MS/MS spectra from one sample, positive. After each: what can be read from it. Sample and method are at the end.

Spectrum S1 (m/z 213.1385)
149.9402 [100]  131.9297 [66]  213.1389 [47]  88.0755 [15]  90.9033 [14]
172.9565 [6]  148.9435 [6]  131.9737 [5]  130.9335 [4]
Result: Reads as inorganic or metal-containing ion. Eluted at 7.2 min.

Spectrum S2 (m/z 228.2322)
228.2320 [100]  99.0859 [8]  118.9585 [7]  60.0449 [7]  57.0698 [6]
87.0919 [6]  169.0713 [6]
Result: Best ion formula, uncertain: C14H30NO+. A better scan would help confirm this. Eluted at 7.2 min.

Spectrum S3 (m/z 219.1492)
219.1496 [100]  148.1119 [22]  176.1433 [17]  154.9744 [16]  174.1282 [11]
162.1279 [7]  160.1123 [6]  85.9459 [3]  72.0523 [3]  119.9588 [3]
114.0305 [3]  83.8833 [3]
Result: Ion C13H19N2O+, likely [M+H]+ of C13H18N2O; structure open. Eluted at 7.2 min.
Peak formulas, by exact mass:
  148.1119 = C10H14N+ (loss of C3H5NO)
  160.1123 = C11H14N+ (loss of C2H5NO)
  162.1279 = C11H16N+ (loss of C2H3NO)
  174.1282 = C12H16N+ (loss of CH3NO)
  176.1433 = C12H18N+ (loss of HNCO)
  219.1496 = precursor

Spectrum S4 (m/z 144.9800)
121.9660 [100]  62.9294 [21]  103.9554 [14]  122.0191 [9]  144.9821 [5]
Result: Reads as inorganic or metal-containing ion. Eluted at 7.2 min.

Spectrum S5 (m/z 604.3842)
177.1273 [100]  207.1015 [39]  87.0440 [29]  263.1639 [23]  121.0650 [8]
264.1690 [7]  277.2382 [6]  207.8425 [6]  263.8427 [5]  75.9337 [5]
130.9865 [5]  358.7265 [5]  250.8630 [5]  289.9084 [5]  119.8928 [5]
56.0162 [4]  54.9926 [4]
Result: Likely Cc1cc(CCC(=O)OCCOCCOCCOC(=O)CCc2cc(C)c(O)c(C(C)(C)C)c2)cc(C(C)(C)C)c1O (C34H50O8, [M+NH4]+). Class: Benzene and substituted derivatives. Eluted at 7.2 min.
Peak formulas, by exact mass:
  87.0440 = C4H7O2+
  121.0650 = C8H9O+
  177.1273 = C12H17O+
  207.1015 = C12H15O3+
  263.1639 = C16H23O3+
  277.2382 = C15H33O4+
Ranked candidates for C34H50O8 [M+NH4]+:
  Cc1cc(CCC(=O)OCCOCCOCCOC(=O)CCc2cc(C)c(O)c(C(C)(C)C)c2)cc(C(C)(C)C)c1O 0.82
  other 0.18

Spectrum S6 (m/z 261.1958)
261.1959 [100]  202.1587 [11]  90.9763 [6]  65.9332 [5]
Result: Ion C16H25N2O+, likely [M+H]+ of C16H24N2O; structure open. Eluted at 7.2 min.
Peak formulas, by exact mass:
  202.1587 = C14H20N+ (loss of C2H5NO)
  261.1959 = precursor

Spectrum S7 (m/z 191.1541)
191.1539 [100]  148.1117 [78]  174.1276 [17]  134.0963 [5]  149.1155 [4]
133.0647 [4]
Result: Ion C12H19N2+, likely [M+H]+ of C12H18N2; structure open. A better scan would help confirm this. Eluted at 7.3 min.
Peak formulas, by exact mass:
  134.0963 = C9H12N+ (loss of C3H7N)
  148.1117 = C10H14N+ (loss of C2H5N)
  174.1276 = C12H16N+ (loss of NH3)
  191.1539 = precursor

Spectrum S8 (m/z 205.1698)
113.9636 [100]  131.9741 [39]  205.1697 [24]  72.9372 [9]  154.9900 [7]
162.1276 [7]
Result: Best ion formula, uncertain: C13H21N2+. This spectrum alone may not be enough to confirm it. Some main peaks are unassigned, so the spectrum may be mixed. Eluted at 7.3 min.

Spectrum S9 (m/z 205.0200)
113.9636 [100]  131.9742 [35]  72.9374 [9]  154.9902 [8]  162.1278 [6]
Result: Reads as inorganic or metal-containing ion. Eluted at 7.3 min.

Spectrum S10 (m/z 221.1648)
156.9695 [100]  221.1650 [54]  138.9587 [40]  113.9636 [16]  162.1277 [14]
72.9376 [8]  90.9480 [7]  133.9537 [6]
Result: Reads as inorganic or metal-containing ion. Eluted at 7.3 min.

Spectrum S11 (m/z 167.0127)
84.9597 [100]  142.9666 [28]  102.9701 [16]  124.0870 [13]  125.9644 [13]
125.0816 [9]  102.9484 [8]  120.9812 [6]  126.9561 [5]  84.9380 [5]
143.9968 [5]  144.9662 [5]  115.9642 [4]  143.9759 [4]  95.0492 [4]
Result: Reads as inorganic or metal-containing ion. Eluted at 7.4 min.

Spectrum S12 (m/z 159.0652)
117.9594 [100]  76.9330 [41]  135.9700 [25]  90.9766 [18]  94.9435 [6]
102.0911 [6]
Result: Reads as inorganic or metal-containing ion. Eluted at 7.4 min.

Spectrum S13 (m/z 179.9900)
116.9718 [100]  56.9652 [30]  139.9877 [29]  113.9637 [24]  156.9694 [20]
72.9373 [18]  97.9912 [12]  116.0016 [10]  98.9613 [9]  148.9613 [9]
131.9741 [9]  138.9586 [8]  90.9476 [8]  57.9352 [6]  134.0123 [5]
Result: Reads as inorganic or metal-containing ion. Eluted at 7.4 min.

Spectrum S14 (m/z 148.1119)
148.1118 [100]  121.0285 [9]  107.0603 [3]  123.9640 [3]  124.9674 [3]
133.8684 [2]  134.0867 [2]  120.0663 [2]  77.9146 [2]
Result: Composition C10H14N+; not identified further. A better scan would help confirm this. Eluted at 7.5 min.

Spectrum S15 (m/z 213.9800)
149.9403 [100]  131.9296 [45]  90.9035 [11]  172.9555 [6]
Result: Reads as inorganic or metal-containing ion. Eluted at 7.6 min.

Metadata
Acquired on: Q Exactive
Sample: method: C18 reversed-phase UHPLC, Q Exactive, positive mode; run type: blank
Project: SEED - Rat Cecum
Keywords: SEED, CMI, rat, cecum
